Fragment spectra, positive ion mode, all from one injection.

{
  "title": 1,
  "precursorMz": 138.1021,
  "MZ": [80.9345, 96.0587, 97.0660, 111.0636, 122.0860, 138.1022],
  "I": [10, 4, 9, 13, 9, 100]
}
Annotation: Ion C7H12N3+, likely [M+H]+ of C7H11N3; structure open. RT = 13.1 min

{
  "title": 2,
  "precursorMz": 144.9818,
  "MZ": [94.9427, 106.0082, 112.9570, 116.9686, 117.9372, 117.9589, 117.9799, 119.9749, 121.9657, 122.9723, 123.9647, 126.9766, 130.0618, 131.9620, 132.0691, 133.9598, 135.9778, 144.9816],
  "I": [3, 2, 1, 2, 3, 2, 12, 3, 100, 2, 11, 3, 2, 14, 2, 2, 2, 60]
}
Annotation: Reads as inorganic or metal-containing ion. RT = 12.9 min

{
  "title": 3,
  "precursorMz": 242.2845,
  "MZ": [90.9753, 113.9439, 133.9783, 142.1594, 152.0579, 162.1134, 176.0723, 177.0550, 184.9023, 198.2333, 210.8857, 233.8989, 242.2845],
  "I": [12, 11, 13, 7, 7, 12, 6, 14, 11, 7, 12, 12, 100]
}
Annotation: Best ion formula, uncertain: C16H36N+. RT = 13.0 min

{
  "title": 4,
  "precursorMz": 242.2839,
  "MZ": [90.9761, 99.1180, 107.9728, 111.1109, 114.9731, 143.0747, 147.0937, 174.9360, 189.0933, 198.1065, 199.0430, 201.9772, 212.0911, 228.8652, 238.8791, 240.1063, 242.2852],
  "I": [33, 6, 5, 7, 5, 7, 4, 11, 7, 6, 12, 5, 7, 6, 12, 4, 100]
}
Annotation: Best ion formula, uncertain: C16H36N+. RT = 13.0 min

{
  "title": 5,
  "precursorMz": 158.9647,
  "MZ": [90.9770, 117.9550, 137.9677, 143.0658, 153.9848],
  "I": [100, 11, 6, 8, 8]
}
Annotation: Reads as salt cluster ion (C2H2O4Na3+). A better scan would help confirm this. RT = 13.2 min

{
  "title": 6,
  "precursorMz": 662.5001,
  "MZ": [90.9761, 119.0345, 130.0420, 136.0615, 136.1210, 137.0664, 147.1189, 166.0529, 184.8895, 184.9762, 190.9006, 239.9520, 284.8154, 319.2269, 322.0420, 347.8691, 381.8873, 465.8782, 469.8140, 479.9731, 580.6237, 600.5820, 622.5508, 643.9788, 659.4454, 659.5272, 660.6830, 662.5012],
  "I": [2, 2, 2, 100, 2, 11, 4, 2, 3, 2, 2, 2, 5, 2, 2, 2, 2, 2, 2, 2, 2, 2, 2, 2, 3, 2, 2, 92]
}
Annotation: Best ion formula, uncertain: C40H64N5O3+. A better scan would help confirm this. RT = 12.9 min.
Chance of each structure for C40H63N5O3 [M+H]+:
adenosylhopane, CC(CCC1OC(n2cnc3c(N)ncnc32)C(O)C1O)C1CCC2(C)C1CCC1(C)C2CCC2C3(C)CCCC(C)(C)C3CCC21C 24%
CC(CCC1OC(n2cnc3c(N)ncnc32)C(O)C1O)C1CC2CCC3(C)C(CCC4C5(C)CCCC(C)(C)C5CCC43C)C2(C)C1 9%
not listed 67%
Peak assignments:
136.0615 C5H6N5+
662.5012 precursor

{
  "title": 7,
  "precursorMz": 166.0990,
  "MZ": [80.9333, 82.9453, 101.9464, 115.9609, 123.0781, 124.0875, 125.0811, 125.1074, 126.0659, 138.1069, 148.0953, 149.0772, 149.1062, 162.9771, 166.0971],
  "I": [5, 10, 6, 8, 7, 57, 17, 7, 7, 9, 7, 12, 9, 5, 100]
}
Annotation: Best ion formula, uncertain: C8H12N3O+. A better scan would help confirm this. RT = 13.1 min

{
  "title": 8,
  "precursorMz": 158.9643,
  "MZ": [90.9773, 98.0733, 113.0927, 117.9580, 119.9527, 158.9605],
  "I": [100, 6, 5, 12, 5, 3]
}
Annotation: Reads as inorganic or metal-containing ion. A better scan would help confirm this. RT = 13.3 min

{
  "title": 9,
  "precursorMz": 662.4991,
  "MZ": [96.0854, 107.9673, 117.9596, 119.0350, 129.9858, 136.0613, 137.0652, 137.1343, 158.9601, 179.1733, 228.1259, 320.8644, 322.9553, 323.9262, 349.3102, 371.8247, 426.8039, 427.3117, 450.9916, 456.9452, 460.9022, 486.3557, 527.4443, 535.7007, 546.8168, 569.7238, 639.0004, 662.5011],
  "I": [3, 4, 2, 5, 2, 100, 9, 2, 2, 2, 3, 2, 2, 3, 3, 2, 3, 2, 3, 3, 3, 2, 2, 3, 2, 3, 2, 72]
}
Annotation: Best ion formula, uncertain: C40H64N5O3+. A better scan would help confirm this. RT = 12.9 min.
Chance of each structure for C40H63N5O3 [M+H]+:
adenosylhopane, CC(CCC1OC(n2cnc3c(N)ncnc32)C(O)C1O)C1CCC2(C)C1CCC1(C)C2CCC2C3(C)CCCC(C)(C)C3CCC21C 24%
CC(CCC1OC(n2cnc3c(N)ncnc32)C(O)C1O)C1CC2CCC3(C)C(CCC4C5(C)CCCC(C)(C)C5CCC43C)C2(C)C1 12%
not listed 64%
Peak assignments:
119.0350 C5H3N4+
136.0613 C5H6N5+
662.5011 precursor

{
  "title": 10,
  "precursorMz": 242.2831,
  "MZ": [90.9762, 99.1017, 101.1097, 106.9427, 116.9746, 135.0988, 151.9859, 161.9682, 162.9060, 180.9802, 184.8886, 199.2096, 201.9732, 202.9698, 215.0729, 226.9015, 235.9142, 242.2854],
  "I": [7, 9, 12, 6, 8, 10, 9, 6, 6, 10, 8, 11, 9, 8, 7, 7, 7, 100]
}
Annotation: Best ion formula, uncertain: C16H36N+. A better scan would help confirm this. RT = 12.9 min

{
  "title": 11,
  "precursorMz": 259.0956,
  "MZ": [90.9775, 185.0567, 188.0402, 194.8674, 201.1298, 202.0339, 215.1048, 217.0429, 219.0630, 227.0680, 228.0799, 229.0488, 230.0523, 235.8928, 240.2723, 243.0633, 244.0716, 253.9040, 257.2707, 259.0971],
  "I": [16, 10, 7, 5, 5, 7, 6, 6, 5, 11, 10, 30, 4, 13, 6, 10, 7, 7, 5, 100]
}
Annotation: Best ion formula, uncertain: C15H15O4+. RT = 12.9 min

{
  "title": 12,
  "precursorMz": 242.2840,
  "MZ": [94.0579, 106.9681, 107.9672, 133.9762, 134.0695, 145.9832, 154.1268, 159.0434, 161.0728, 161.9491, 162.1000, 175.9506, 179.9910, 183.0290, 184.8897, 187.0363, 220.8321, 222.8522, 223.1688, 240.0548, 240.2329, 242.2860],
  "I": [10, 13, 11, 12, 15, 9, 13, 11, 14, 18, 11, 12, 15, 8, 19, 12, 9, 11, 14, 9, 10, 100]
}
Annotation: Best ion formula, uncertain: C16H36N+. Much of the strong signal is not assigned to this ion. RT = 13.1 min

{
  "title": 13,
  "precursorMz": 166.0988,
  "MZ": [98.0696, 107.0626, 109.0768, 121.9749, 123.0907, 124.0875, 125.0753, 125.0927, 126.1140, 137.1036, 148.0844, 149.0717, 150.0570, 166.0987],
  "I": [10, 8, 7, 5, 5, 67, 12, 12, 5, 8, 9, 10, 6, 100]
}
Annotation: Best ion formula, uncertain: C8H12N3O+. A better scan would help confirm this. RT = 13.2 min.
Chance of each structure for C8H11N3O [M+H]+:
N-(2,5-dimethylpyrimidin-4-yl)acetamide, CC(=O)Nc1nc(C)ncc1C (in silico) 6%
CC(=O)Nc1cnc(C)nc1C (in silico) 3%
CC(=O)Nc1nc(C)cnc1C (in silico) 3%
not listed 88%
Peak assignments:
109.0768 C6H9N2+ (loss of C2H3NO)
123.0907 C7H11N2+ (loss of HNCO)
124.0875 C6H10N3+ (loss of C2H2O)
149.0717 C8H9N2O+ (loss of NH3)
166.0987 precursor

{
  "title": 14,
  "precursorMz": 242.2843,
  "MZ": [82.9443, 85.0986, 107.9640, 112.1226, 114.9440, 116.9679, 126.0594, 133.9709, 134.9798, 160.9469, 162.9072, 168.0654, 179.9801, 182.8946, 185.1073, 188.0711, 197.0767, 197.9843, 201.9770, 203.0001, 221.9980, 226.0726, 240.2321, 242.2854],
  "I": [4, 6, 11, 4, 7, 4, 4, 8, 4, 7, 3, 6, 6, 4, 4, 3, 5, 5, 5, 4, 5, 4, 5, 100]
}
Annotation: Best ion formula, uncertain: C16H36N+. RT = 13.0 min

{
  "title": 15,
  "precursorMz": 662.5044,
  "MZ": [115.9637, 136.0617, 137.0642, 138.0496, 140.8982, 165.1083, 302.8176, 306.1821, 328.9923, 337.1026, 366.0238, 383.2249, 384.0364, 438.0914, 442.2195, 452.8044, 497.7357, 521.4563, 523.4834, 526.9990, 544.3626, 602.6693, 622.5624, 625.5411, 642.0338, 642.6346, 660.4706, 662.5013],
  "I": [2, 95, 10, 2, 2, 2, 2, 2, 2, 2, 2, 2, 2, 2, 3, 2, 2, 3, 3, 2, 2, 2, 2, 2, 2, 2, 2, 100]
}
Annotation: Best ion formula, uncertain: C40H64N5O3+. A better scan would help confirm this. RT = 12.9 min.
Chance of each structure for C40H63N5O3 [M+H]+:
adenosylhopane, CC(CCC1OC(n2cnc3c(N)ncnc32)C(O)C1O)C1CCC2(C)C1CCC1(C)C2CCC2C3(C)CCCC(C)(C)C3CCC21C 24%
CC(CCC1OC(n2cnc3c(N)ncnc32)C(O)C1O)C1CC2CCC3(C)C(CCC4C5(C)CCCC(C)(C)C5CCC43C)C2(C)C1 12%
not listed 64%
Peak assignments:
136.0617 C5H6N5+
662.5013 precursor

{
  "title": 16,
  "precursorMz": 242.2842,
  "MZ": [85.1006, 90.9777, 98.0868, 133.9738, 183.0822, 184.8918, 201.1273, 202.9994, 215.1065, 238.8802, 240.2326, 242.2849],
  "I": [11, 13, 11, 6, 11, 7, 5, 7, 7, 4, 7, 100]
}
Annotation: Best ion formula, uncertain: C16H36N+. RT = 13.0 min

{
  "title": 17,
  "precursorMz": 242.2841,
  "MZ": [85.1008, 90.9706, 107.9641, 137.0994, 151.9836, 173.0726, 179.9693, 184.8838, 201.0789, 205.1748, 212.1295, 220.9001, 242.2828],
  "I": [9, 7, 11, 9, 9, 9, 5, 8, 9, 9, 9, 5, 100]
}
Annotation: Best ion formula, uncertain: C16H36N+. RT = 12.9 min

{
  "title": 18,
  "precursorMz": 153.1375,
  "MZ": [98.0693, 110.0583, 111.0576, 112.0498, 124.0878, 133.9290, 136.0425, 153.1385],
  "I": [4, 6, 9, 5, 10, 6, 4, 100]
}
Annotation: Best ion formula, uncertain: C9H17N2+. A better scan would help confirm this. RT = 12.9 min

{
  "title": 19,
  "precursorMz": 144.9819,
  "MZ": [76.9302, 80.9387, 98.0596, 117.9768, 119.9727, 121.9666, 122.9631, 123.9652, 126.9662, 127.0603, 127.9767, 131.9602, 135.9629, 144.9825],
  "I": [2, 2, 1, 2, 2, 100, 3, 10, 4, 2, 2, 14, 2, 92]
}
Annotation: Reads as inorganic or metal-containing ion. RT = 12.9 min

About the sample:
Source: Citrus sinensis
Mass spectrometer: maXis 4G
Preparation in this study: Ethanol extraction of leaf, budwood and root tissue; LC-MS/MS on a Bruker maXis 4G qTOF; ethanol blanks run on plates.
Setting: orchard grove
Genotype: rootstock Swingle
Health: Survivor
Material: Roots
Strain: Hamlin scion
Disease rating: 1
Extract: ethanol
Project: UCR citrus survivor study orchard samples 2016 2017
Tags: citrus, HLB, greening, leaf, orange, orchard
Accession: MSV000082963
